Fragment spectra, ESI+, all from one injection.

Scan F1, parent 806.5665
71.074 75
79.055 57 [C6H7+]
81.070 196 [C6H9+]
83.086 58 [C6H11+]
86.097 614 [C5H12N+]
91.055 24
93.070 72 [C7H9+]
95.086 193 [C7H11+]
97.102 51 [C7H13+]
107.086 37
109.101 71 [C8H13+]
121.101 61 [C9H13+]
135.117 44 [C10H15+]
146.982 999 [C2H5NaO4P+]
601.519 96
623.501 615
747.493 390 [C41H73NaO8P+ (loss of C3H9N)]
806.568 301 [C44H82NNaO8P+ (precursor)]
Assignment: C44H82NNaO8P+; most likely C44H82NO8P as [M+Na]+. No structure assigned. Likely class: Glycerophospholipids. Retention 12.0 min.

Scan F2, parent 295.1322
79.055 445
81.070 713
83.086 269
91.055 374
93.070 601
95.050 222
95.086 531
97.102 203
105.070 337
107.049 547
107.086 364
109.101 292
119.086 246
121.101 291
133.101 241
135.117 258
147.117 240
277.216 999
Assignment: Fragments with one fitting formula: 147.117 C11H15+, 135.117 C10H15+, 133.101 C10H13+, 121.101 C9H13+, 119.086 C9H11+, 109.101 C8H13+, 107.086 C8H11+, 107.049 C7H7O+, 105.070 C8H9+, 97.102 C7H13+, 95.086 C7H11+, 95.050 C6H7O+, 93.070 C7H9+, 91.055 C7H7+, 83.086 C6H11+, 81.070 C6H9+, 79.055 C6H7+. Possible markers: 91.055 (benzyl or tropylium). No formula scored well. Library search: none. Retention 11.4 min.

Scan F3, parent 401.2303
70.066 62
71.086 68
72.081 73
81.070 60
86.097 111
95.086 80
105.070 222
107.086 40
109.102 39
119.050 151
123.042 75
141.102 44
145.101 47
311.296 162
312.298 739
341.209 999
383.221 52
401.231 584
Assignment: Losses from the precursor: C2H4O2 to 341.209. Fragments with one fitting formula: 105.070 C8H9+, 95.086 C7H11+, 86.097 C5H12N+, 81.070 C6H9+, 72.081 C4H10N+. No formula scored well. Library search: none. Retention 11.4 min.

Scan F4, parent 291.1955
79.055 254 [C6H7+]
81.070 426 [C6H9+]
91.055 234 [C7H7+]
93.070 369 [C7H9+ (loss of C11H18O3)]
95.050 293 [C6H7O+ (loss of C12H20O2)]
95.086 492 [C7H11+ (loss of C11H16O3)]
100.022 395
105.070 230 [C8H9+ (loss of C10H18O3)]
107.086 348 [C8H11+ (loss of C10H16O3)]
109.101 275 [C8H13+ (loss of C10H14O3)]
119.086 240 [C9H11+ (loss of C9H16O3)]
131.086 232 [C10H11+ (loss of C8H16O3)]
137.096 529 [C9H13O+ (loss of C9H14O2)]
145.101 322 [C11H13+ (loss of C7H14O3)]
146.027 999
151.112 395 [C10H15O+ (loss of C8H12O2)]
187.148 389 [C14H19+ (loss of C4H8O3)]
275.200 465
Assignment: Composition C18H27O3+; not identified further. Retention 11.4 min.

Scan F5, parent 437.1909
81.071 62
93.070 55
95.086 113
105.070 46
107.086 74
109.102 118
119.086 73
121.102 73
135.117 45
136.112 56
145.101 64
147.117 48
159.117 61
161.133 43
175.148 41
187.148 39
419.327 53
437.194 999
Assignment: Fragments with one fitting formula: 161.133 C12H17+, 159.117 C12H15+, 147.117 C11H15+, 145.101 C11H13+, 136.112 C9H14N+, 135.117 C10H15+, 121.102 C9H13+, 119.086 C9H11+, 109.102 C8H13+, 107.086 C8H11+, 105.070 C8H9+, 95.086 C7H11+, 93.070 C7H9+. No formula scored well. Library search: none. Retention 11.5 min.

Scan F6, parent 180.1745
79.055 26 [C6H7+ (loss of C6H15N)]
93.070 118 [C7H9+ (loss of C5H13N)]
95.073 28
96.081 219 [C6H10N+ (loss of C6H12)]
107.086 45 [C8H11+ (loss of C4H11N)]
109.089 60
110.097 364 [C7H12N+ (loss of C5H10)]
113.964 25
116.002 25
116.972 55
121.065 80
121.102 54 [C9H13+ (loss of C3H9N)]
134.096 53
138.128 25 [C9H16N+ (loss of C3H6)]
152.107 63
157.094 26
162.091 27
180.175 999 [C12H22N+ (precursor)]
Assignment: C12H22N+; most likely C12H21N as [M+H]+. No structure assigned. Retention 11.6 min.

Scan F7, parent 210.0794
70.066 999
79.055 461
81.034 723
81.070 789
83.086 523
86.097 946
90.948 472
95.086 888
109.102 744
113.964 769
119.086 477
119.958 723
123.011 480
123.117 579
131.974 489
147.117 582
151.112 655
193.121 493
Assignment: Best ion formula, uncertain: C7H16NO4S+. This spectrum alone may not be enough to confirm it. Retention 11.7 min.

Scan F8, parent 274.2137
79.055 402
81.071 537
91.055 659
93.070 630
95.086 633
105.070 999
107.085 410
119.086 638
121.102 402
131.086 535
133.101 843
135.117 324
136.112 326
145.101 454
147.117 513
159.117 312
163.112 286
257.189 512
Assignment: Fragments with one fitting formula: 136.112 C9H14N+, 135.117 C10H15+, 121.102 C9H13+, 107.085 C8H11+, 95.086 C7H11+, 93.070 C7H9+, 81.071 C6H9+, 79.055 C6H7+. No formula scored well. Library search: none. Retention 11.9 min.

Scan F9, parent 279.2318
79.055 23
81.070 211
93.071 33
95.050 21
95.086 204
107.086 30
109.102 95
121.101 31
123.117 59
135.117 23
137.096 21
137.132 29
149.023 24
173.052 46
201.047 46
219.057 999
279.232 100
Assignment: Composition C18H31O2+; not identified further. Retention 12.0 min.

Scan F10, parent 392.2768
81.071 33 [C6H9+]
93.070 22 [C7H9+]
95.086 29 [C7H11+]
105.070 21 [C8H9+]
107.086 22 [C8H11+]
109.102 16 [C8H13+]
119.086 19 [C9H11+]
123.006 18 [C4H4NaO3+]
129.016 212 [C3H6NaO4+]
130.019 34
148.120 16
149.024 20
149.074 21
171.026 52
285.182 53
286.186 293
292.261 307 [C17H35NNaO+ (loss of C4H4O3)]
392.278 999 [C21H39NNaO4+ (precursor)]
Assignment: Best ion formula, uncertain: C21H39NNaO4+. Retention 11.8 min.

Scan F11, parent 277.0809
71.050 32
79.055 51 [C6H7+ (loss of C3H12NaO6P)]
81.070 54 [C6H9+ (loss of C3H10NaO6P)]
93.070 61 [C7H9+ (loss of C2H10NaO6P)]
95.086 51 [C7H11+ (loss of C2H8NaO6P)]
97.102 26
105.070 24
107.086 70 [C8H11+ (loss of CH8NaO6P)]
121.101 34
125.096 59 [C8H13O+ (loss of CH6NaO5P)]
133.101 25
134.982 999 [CH5NaO4P+ (loss of C8H14O2)]
135.117 30
143.107 466 [C8H15O2+ (loss of CH4NaO4P)]
236.173 32
259.070 29
259.205 29
277.081 119 [C9H19NaO6P+ (precursor)]
Assignment: C9H19NaO6P+; most likely C9H19O6P as [M+Na]+. No structure assigned. Retention 12.2 min.

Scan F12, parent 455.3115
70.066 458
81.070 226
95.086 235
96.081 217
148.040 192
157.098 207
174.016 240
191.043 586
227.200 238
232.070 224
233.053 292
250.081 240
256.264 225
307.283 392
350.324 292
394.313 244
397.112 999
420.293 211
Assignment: Fragments with one fitting formula: 157.098 C7H13N2O2+, 96.081 C6H10N+, 95.086 C7H11+, 81.070 C6H9+. No formula scored well. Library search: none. Retention 12.0 min.

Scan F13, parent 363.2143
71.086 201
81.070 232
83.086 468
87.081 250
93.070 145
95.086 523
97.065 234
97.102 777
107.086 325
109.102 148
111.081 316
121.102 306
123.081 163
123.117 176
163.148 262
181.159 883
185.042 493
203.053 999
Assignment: Fragments with one fitting formula: 163.148 C12H19+, 123.117 C9H15+, 123.081 C8H11O+, 121.102 C9H13+, 111.081 C7H11O+, 109.102 C8H13+, 107.086 C8H11+, 97.102 C7H13+, 97.065 C6H9O+, 95.086 C7H11+, 93.070 C7H9+, 87.081 C5H11O+, 83.086 C6H11+, 81.070 C6H9+, 71.086 C5H11+. No formula scored well. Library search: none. Retention 11.4 min.

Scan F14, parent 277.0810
71.050 34
79.055 105 [C6H7+ (loss of C3H12NaO6P)]
81.070 84 [C6H9+ (loss of C3H10NaO6P)]
91.055 37
93.070 157 [C7H9+ (loss of C2H10NaO6P)]
95.086 72 [C7H11+ (loss of C2H8NaO6P)]
105.070 34
107.086 135 [C8H11+ (loss of CH8NaO6P)]
121.101 88 [C9H13+ (loss of H6NaO6P)]
125.096 63 [C8H13O+ (loss of CH6NaO5P)]
134.982 999 [CH5NaO4P+ (loss of C8H14O2)]
135.117 91
143.107 482 [C8H15O2+ (loss of CH4NaO4P)]
147.044 113 [C9H7O2+ (loss of H12NaO4P)]
149.132 50
165.055 100 [C9H9O3+ (loss of H10NaO3P)]
221.117 58
277.081 115 [C9H19NaO6P+ (precursor)]
Assignment: C9H19NaO6P+; most likely C9H19O6P as [M+Na]+. No structure assigned. Retention 11.8 min.

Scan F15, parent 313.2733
71.086 230 [C5H11+]
81.070 168 [C6H9+]
83.086 140 [C6H11+]
85.102 160 [C6H13+]
89.060 28
93.070 20 [C7H9+]
95.086 266 [C7H11+]
97.102 81 [C7H13+]
103.076 20 [C5H11O2+]
107.086 15 [C8H11+]
109.102 151 [C8H13+]
111.117 30 [C8H15+]
123.117 48 [C9H15+ (loss of C10H22O3)]
126.055 19
137.133 27 [C10H17+ (loss of C9H20O3)]
257.247 54 [C16H33O2+ (loss of C3H4O)]
272.295 30
313.273 999 [C19H37O3+ (precursor)]
Assignment: Probably MG 16:0, C19H38O4, as [M+H-H2O]+. Retention 12.3 min.

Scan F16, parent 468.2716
70.066 22
71.086 71 [C5H11+]
81.070 135 [C6H9+]
83.086 70 [C6H11+]
85.102 52 [C6H13+]
95.086 124 [C7H11+]
97.102 98 [C7H13+]
109.101 69 [C8H13+]
111.118 57 [C8H15+]
123.117 67 [C9H15+]
300.068 21
311.294 47 [C20H39O2+ (loss of CH4NO6P)]
327.253 999 [C19H35O4+ (loss of C2H8NO4P)]
368.353 40
Assignment: Best ion formula, uncertain: C21H43NO8P+. Likely class: Glycerophospholipids. Retention 11.9 min.

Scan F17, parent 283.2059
81.070 474 [C6H9+]
93.071 326 [C7H9+ (loss of C13H18O)]
95.086 863 [C7H11+ (loss of C13H16O)]
105.071 345 [C8H9+ (loss of C12H18O)]
107.086 475 [C8H11+ (loss of C12H16O)]
112.040 999
119.086 527 [C9H11+ (loss of C11H16O)]
121.102 472 [C9H13+ (loss of C11H14O)]
132.011 567
133.102 373 [C10H13+ (loss of C10H14O)]
145.101 571 [C11H13+ (loss of C9H14O)]
159.117 660 [C12H15+ (loss of C8H12O)]
173.133 424 [C13H17+ (loss of C7H10O)]
174.022 860
187.149 415 [C14H19+ (loss of C6H8O)]
229.159 349 [C16H21O+ (loss of C4H6)]
257.227 537
267.212 680
Assignment: Composition C20H27O+; not identified further. Retention 12.1 min.

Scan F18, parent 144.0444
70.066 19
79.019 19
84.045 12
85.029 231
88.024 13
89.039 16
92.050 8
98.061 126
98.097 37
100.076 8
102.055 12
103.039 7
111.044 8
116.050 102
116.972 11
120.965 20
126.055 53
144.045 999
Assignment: Best ion formula, uncertain: C9H6NO+. This spectrum alone may not be enough to confirm it. Retention 12.0 min.

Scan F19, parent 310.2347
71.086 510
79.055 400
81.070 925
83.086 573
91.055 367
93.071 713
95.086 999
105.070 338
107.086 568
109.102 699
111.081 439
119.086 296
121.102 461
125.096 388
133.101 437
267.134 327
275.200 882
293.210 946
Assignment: Fragments with one fitting formula: 109.102 C8H13+, 107.086 C8H11+, 105.070 C8H9+, 95.086 C7H11+, 93.071 C7H9+, 91.055 C7H7+, 83.086 C6H11+, 81.070 C6H9+, 79.055 C6H7+. Possible markers: 91.055 (benzyl or tropylium). No formula scored well. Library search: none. Retention 11.5 min.

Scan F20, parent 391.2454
79.055 31
81.070 113 [C6H9+]
91.055 20
93.070 68 [C7H9+]
95.086 33
105.070 43 [C8H9+]
107.086 68 [C8H11+]
109.102 24
119.086 61 [C9H11+]
135.117 42 [C10H15+]
149.023 67 [C8H5O3+]
153.016 38
171.026 999 [C5H8NaO5+]
243.172 550 [C15H24NaO+ (loss of C6H12O4)]
391.245 856 [C21H36NaO5+ (precursor)]
Assignment: Best ion formula, uncertain: C21H36NaO5+. Retention 11.9 min.

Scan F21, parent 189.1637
72.081 31
81.070 101 [C6H9+ (loss of C8H12)]
91.055 48 [C7H7+ (loss of C7H14)]
95.086 131 [C7H11+ (loss of C7H10)]
96.996 32
105.070 284 [C8H9+ (loss of C6H12)]
107.086 55 [C8H11+ (loss of C6H10)]
109.101 57 [C8H13+ (loss of C6H8)]
119.086 271 [C9H11+ (loss of C5H10)]
121.101 34 [C9H13+ (loss of C5H8)]
131.086 155 [C10H11+ (loss of C4H10)]
133.101 276 [C10H13+ (loss of C4H8)]
145.101 39 [C11H13+ (loss of C3H8)]
146.109 127 [C11H14+•]
147.117 367 [C11H15+ (loss of C3H6)]
161.132 76 [C12H17+ (loss of C2H4)]
165.021 416
189.164 999 [C14H21+ (precursor)]
Assignment: Composition C14H21+; not identified further. May be an in-source fragment. Retention 12.3 min.

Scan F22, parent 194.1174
107.049 126 [C7H7O+ (loss of C4H9NO)]
111.969 19
135.044 851 [C8H7O2+ (loss of C3H9N)]
194.118 999 [C11H16NO2+ (precursor)]
Assignment: [M]+ of C11H16NO2; a weak lead is (4-carboxyphenyl)methyl-trimethylazanium, C[N+](C)(C)Cc1ccc(C(=O)O)cc1 or something close to it. Retention 12.2 min.
Candidates for C11H16NO2 [M]+, with the chance of each: (4-carboxyphenyl)methyl-trimethylazanium, C[N+](C)(C)Cc1ccc(C(=O)O)cc1 0.34 | (3-carboxyphenyl)methyl-trimethylazanium, C[N+](C)(C)Cc1cccc(C(=O)O)c1 0.06 | not listed 0.60

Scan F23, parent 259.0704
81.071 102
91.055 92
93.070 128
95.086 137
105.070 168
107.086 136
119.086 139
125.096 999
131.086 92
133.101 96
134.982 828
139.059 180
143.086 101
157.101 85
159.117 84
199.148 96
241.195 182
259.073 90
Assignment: Fragments with one fitting formula: 107.086 C8H11+, 105.070 C8H9+, 95.086 C7H11+, 93.070 C7H9+, 91.055 C7H7+, 81.071 C6H9+. No formula scored well. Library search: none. Retention 12.1 min.

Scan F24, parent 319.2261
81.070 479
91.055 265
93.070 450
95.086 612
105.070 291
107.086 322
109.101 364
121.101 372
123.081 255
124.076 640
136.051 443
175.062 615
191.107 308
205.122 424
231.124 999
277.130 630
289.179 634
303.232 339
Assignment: Fragments with one fitting formula: 123.081 C8H11O+, 121.101 C9H13+, 109.101 C8H13+, 107.086 C8H11+, 105.070 C8H9+, 95.086 C7H11+, 93.070 C7H9+, 91.055 C7H7+, 81.070 C6H9+. Possible markers: 91.055 (benzyl or tropylium). No formula scored well. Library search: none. Retention 11.6 min.

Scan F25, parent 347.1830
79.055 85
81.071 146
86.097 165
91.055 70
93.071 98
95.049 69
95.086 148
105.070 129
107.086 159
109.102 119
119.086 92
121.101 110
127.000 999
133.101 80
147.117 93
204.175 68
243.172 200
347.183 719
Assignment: Fragments with one fitting formula: 147.117 C11H15+, 133.101 C10H13+, 121.101 C9H13+, 119.086 C9H11+, 109.102 C8H13+, 107.086 C8H11+, 105.070 C8H9+, 95.086 C7H11+, 95.049 C6H7O+, 91.055 C7H7+, 86.097 C5H12N+, 79.055 C6H7+. Possible markers: 86.097 (leucine or isoleucine immonium). No formula scored well. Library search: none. Retention 11.7 min.

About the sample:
Source: Streptomyces clavuligerus
Study design: Streptomyces clavuligerus wild type and strains overexpressing frr, rpsL or rpsL variants (K88E, L90K, R94G) were grown on solid media and extracted with methanol or ethyl acetate. Untargeted LC-MS/MS and molecular networking were used to find specialized metabolites, including ones from silent gene clusters.
Sample: strain: ATCC 27064
Data set: Streptomyces clavuligerus Lab
Tags: Specialized metabolites
